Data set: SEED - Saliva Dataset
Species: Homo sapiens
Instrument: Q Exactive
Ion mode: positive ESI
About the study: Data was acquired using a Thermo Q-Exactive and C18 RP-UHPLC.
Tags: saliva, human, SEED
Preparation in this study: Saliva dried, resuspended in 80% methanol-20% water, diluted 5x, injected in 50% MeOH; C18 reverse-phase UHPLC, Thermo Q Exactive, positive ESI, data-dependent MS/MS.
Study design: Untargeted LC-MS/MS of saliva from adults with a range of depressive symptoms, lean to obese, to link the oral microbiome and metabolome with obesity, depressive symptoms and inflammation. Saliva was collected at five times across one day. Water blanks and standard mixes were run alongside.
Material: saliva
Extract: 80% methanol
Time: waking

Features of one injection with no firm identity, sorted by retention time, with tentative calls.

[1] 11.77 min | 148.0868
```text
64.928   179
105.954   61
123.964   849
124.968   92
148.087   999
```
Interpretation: Composition C8H10N3+; not identified further. A better scan would help confirm this. Some main peaks are unassigned, so the spectrum may be mixed.

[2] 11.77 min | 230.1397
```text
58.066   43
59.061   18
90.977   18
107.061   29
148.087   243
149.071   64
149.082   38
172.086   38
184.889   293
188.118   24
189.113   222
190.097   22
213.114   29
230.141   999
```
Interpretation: Composition C12H16N5+; not identified further. (p = 0.94).
Assigned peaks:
- 230.141 precursor
- 213.114 C12H13N4+
- 189.113 C10H13N4+
- 188.118 C11H14N3+
- 172.086 C10H10N3+
- 149.082 C7H9N4+
- 148.087 C8H10N3+
- 107.061 C6H7N2+
- 59.061 C2H7N2+
- 58.066 C3H8N+

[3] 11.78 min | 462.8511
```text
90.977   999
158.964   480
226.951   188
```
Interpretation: Likely salt cluster ion: C4H8O10Cl2Na6K+. (p = 0.87)

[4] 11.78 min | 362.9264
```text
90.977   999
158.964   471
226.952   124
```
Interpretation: Likely salt cluster ion: C5H5O10Na6+. (p = 0.94)

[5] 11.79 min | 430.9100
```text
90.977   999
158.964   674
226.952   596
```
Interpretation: Likely inorganic or metal-containing ion. (p = 0.80)

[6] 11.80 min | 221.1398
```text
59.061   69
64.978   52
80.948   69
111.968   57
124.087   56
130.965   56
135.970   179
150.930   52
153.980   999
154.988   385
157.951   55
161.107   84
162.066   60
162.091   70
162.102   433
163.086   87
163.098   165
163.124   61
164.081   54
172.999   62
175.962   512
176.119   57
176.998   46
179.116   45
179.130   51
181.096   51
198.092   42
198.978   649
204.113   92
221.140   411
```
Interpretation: Best ion formula, uncertain: C11H17N4O+. This ion alone may not settle the call. Some main peaks are unassigned, so the spectrum may be mixed.

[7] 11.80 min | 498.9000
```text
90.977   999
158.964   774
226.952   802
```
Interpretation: Likely salt cluster ion: C7H3O10F6Na6+. (p = 0.96)

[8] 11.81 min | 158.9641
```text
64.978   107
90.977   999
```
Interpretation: Likely inorganic or metal-containing ion. (p = 0.80)
